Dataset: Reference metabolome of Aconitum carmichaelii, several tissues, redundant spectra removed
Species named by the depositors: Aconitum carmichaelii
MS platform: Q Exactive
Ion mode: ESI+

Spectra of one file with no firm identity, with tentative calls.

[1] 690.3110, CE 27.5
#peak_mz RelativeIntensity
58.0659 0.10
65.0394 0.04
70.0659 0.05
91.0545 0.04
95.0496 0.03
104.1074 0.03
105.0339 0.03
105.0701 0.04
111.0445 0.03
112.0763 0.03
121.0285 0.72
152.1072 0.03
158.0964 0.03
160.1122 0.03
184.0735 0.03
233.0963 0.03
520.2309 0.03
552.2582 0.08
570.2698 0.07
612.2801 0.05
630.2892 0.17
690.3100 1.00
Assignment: Tentative composition C35H48NO13+.
Assigned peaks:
690.3100 C35H48NO13+ (precursor)
630.2892 C33H44NO11+
612.2801 C33H42NO10+
570.2698 C31H40NO9+
552.2582 C31H38NO8+
233.0963 C17H13O+
152.1072 C9H14NO+
121.0285 C7H5O2+
111.0445 C6H7O2+
105.0701 C8H9+
105.0339 C7H5O+
104.1074 C5H14NO+
91.0545 C7H7+
70.0659 C4H8N+
65.0394 C5H5+
58.0659 C3H8N+

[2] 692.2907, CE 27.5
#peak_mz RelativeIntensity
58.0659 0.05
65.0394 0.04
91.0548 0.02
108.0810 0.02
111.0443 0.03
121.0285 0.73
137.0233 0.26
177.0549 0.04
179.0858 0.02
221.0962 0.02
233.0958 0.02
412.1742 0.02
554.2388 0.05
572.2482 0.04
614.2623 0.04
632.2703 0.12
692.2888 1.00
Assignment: Candidate ion formulas, none certain: C34H46NO14+ (91% of fragment height). Assuming C34H46NO14+: fragment formulas: 632.2703 C32H42NO12+, 614.2623 C32H40NO11+, 572.2482 C30H38NO10+, 554.2388 C30H36NO9+, 177.0549 C10H9O3+, 137.0233 C7H5O3+, 121.0285 C7H5O2+, 111.0443 C6H7O2+, 65.0394 C5H5+. Mass differences fit C2H4O2 to 632.2703.

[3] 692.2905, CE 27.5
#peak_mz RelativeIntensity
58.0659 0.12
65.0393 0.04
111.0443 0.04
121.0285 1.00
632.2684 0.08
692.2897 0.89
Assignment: Candidate ion formulas, none certain: C34H46NO14+ (82% of fragment height).
